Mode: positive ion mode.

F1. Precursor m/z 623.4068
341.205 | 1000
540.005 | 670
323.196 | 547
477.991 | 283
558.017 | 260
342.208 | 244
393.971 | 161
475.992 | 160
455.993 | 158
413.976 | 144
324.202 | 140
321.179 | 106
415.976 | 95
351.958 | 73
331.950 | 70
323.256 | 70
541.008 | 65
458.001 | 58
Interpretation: Tentative composition C35H57O9+. The selected precursor is its M+2 isotope peak. RT 392 s.

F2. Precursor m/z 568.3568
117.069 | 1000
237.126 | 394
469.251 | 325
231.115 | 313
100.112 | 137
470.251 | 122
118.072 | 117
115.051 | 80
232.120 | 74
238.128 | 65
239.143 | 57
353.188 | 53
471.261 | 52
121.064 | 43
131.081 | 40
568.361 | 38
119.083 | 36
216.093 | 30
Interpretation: Small ions: 100.112 C6H14N+. Candidate ion formulas, none certain: C29H50N3O8+ (score 0.09, explains 94%). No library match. RT 374 s.

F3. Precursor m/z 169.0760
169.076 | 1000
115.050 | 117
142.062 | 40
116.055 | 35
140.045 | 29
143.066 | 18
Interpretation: The ion is C11H9N2+. This scan alone may not settle the call. RT 153 s.

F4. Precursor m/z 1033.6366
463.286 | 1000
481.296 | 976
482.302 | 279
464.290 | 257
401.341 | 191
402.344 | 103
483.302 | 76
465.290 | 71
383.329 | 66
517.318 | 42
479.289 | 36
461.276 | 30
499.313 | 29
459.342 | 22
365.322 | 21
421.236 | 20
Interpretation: Tentative composition C54H97O14S2+. Estimated probability 0.83. RT 325 s.
Annotated peaks: 383.329 = C27H43O+

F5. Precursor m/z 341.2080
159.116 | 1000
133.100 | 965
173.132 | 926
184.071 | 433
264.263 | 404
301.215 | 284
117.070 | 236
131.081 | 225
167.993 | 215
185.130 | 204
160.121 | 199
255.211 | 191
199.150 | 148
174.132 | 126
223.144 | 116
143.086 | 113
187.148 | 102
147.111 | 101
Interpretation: Small ions: 147.111 C6H15N2O2+, 117.070 C9H9+. No formula scored well. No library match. RT 395 s.

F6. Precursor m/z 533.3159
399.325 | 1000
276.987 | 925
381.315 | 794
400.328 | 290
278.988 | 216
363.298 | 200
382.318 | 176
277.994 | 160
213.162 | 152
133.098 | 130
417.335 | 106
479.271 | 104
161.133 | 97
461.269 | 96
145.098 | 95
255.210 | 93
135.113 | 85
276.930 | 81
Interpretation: C27H49O8S+; most likely C27H48O8S as [M+H]+. No structure assigned. Estimated probability 0.80. RT 299 s.
Annotated peaks: 479.271 = C23H43O8S+ (loss of C4H6); 461.269 = C27H41O4S+ (loss of H8O4); 417.335 = C24H49O3S+; 399.325 = C24H47O2S+; 381.315 = C24H45OS+; 255.210 = C19H27+; 213.162 = C16H21+; 161.133 = C12H17+

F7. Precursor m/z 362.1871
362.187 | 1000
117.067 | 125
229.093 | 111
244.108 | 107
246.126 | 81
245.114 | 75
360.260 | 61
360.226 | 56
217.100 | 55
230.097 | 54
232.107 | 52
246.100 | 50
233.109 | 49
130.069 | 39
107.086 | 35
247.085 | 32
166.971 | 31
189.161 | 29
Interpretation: Small ions: 107.086 C8H11+. No formula scored well. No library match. RT 350 s.

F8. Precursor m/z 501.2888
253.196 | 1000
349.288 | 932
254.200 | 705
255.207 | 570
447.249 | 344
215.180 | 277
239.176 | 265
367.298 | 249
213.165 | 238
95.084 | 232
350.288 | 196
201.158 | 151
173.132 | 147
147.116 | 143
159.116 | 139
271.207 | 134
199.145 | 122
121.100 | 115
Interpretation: Tentative composition C26H45O7S+. Much of the strong signal is not assigned to this ion. RT 297 s.

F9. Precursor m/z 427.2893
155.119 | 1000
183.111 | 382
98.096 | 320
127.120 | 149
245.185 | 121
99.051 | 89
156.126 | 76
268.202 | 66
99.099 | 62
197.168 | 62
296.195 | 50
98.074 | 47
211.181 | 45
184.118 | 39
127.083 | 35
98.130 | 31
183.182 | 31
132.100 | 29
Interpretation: Tentative composition C21H39N4O5+. Estimated probability 0.65. RT 214 s.
Annotated peaks: 296.195 = C15H26N3O3+; 268.202 = C14H26N3O2+; 245.185 = C12H25N2O3+; 211.181 = C12H23N2O+; 183.111 = C9H15N2O2+; 155.119 = C8H15N2O+; 98.096 = C6H12N+

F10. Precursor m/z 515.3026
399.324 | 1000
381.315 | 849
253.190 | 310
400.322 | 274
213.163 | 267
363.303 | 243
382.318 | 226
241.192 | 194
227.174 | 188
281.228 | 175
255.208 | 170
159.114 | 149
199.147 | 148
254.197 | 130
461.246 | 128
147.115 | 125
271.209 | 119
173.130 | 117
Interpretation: The ion is C27H47O7S+. Much of the strong signal is not assigned to this ion. RT 293 s.

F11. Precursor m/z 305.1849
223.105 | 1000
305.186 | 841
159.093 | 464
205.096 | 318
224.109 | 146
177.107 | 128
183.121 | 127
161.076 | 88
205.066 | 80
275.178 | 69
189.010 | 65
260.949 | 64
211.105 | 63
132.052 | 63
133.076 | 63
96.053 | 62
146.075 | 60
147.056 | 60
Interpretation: Candidate ion formulas, none certain: C17H25N2O3+ (score 0.28, explains 51%). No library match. RT 172 s.

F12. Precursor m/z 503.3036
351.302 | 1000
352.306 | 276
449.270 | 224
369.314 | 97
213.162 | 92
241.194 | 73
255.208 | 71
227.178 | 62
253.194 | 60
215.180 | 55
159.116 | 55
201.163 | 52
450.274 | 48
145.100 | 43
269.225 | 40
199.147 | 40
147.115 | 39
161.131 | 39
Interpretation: C26H47O7S+; most likely C26H46O7S as [M+H]+. No structure assigned. Much of the strong signal is not assigned to this ion. RT 306 s.

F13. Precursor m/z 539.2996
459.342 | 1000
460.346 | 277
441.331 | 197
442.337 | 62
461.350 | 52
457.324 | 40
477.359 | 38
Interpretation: C27H48NaO7S+; most likely C27H48O7S as [M+Na]+. No structure assigned. Estimated probability 0.87. RT 324 s.
Annotated peaks: 459.342 = C27H48NaO4+ (loss of SO3); 457.324 = C27H46NaO4+ (loss of H2O3S); 441.331 = C27H46NaO3+ (loss of H2O4S)

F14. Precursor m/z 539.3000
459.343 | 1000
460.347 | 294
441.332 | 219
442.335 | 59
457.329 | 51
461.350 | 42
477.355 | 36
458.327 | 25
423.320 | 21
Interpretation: C27H48NaO7S+; most likely C27H48O7S as [M+Na]+. No structure assigned. Likely class: Steroids and steroid derivatives. Estimated probability 0.87. RT 323 s.
Annotated peaks: 459.343 = C27H48NaO4+ (loss of SO3); 457.329 = C27H46NaO4+ (loss of H2O3S); 441.332 = C27H46NaO3+ (loss of H2O4S)

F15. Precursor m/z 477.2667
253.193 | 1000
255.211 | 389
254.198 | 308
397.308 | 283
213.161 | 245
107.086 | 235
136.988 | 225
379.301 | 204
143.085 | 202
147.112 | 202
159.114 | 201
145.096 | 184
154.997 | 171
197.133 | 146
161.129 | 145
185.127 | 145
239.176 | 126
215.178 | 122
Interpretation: Tentative composition C27H41O5S+. Another ion of the same compound would help confirm this. Estimated probability 0.89. RT 284 s.
Annotated peaks: 397.308 = C27H41O2+ (loss of SO3); 379.301 = C27H39O+ (loss of H2O4S); 253.193 = C19H25+; 215.178 = C16H23+; 197.133 = C15H17+; 143.085 = C11H11+; 107.086 = C8H11+

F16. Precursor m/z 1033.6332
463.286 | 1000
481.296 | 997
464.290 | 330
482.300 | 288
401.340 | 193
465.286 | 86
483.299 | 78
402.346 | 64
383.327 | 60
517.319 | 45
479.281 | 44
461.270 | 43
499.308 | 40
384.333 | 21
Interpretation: Tentative composition C54H97O14S2+. Estimated probability 0.83. RT 321 s.
Annotated peaks: 401.340 = C27H45O2+; 383.327 = C27H43O+

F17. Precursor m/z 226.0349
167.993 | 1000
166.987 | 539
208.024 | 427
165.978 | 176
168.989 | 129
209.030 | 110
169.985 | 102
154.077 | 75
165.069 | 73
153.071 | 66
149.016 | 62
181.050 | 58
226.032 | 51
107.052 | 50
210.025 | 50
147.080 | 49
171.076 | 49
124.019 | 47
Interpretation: Tentative composition C10H12NOS2+. The call may need more than this one scan. Estimated probability 0.65. RT 267 s.
Structure candidates for C10H11NOS2 [M+H]+, most likely first: 1-(1,3-benzothiazol-2-ylsulfanyl)propan-2-ol, CC(O)CSc1nc2ccccc2s1 (32%); 3-(1,3-benzothiazol-2-ylsulfanyl)propan-1-ol, OCCCSc1nc2ccccc2s1 (4%); not listed (64%)
Annotated peaks: 208.024 = C10H10NS2+ (loss of H2O); 167.993 = C7H6NS2+ (loss of C3H6O); 165.978 = C7H4NS2+ (loss of C3H8O); 147.080 = C10H11O+ (loss of HNS2)

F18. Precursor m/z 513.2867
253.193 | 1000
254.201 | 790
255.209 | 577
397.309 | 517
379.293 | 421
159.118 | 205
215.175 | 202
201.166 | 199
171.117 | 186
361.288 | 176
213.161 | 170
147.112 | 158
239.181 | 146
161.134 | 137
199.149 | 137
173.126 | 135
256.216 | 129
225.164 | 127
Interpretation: Tentative composition C27H45O7S+. Estimated probability 0.69. RT 284 s.
Annotated peaks: 255.209 = C19H27+; 253.193 = C19H25+; 225.164 = C17H21+; 201.166 = C12H25S+; 171.117 = C13H15+; 161.134 = C9H21S+; 159.118 = C12H15+

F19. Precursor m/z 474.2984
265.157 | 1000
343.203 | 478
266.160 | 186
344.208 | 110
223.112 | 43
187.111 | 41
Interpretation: Candidate ion formulas, none certain: C24H45NO6P+ (score 0.24, explains 100%). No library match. RT 338 s.

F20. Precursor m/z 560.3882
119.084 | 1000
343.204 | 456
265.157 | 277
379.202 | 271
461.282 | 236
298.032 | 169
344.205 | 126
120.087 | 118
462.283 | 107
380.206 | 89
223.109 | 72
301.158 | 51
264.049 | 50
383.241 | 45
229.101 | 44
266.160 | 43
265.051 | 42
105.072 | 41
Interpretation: Tentative composition C30H55O9+. The selected precursor is its M+1 isotope peak. Estimated probability 0.69. RT 384 s.

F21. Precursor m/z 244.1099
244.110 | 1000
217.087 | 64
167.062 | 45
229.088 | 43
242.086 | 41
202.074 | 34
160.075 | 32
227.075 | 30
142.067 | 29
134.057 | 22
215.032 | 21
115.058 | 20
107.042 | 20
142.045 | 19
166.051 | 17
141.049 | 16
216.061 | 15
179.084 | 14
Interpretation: Candidate ion formulas, none certain: C10H18N3O2S+ (score 0.12, explains 57%). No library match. RT 216 s.

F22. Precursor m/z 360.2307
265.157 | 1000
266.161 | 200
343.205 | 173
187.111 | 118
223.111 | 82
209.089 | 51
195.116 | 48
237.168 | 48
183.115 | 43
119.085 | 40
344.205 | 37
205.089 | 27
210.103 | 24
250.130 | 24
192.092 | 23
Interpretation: Precursor loses NH3 to 343.205. Candidate ion formulas, none certain: C25H30NO+ (score 0.89, explains 68%). The first would be C25H29NO as [M+H]+. Under C25H30NO+: fragments: 343.205 C25H27O+, 265.157 C19H21O+, 223.111 C16H15O+, 195.116 C15H15+, 187.111 C13H15O+, 183.115 C14H15+, 119.085 C9H11+. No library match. RT 304 s.

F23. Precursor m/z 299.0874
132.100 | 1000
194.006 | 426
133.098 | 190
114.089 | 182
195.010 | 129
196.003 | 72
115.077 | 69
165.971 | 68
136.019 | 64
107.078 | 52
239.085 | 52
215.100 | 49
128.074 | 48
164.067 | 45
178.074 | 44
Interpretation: The ion is C15H16NaO5+. Another ion of the same compound would help confirm this. RT 181 s.

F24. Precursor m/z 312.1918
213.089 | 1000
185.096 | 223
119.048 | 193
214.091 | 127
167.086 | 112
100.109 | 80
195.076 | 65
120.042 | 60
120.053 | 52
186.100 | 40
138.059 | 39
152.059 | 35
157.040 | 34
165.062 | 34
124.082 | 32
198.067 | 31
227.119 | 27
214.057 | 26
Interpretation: Tentative composition C20H26NO2+. This scan alone may not settle the call. Estimated probability 0.86. RT 224 s.
Annotated peaks: 213.089 = C14H13O2+ (loss of C6H13N); 185.096 = C13H13O+; 167.086 = C13H11+; 119.048 = C8H7O+

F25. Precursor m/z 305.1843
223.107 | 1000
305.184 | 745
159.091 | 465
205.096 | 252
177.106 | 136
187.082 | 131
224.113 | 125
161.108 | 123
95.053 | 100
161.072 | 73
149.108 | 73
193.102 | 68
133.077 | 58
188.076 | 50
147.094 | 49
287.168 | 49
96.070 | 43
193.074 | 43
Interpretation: Candidate ion formulas, none certain: C17H25N2O3+ (score 0.42, explains 66%). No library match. RT 178 s.

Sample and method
Source given for the study: animalia
Mass spectrometer: maXis
Preparation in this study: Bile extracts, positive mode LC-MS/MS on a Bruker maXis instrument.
Material: bile
Method: positive mode LC-MS/MS, maXis
Data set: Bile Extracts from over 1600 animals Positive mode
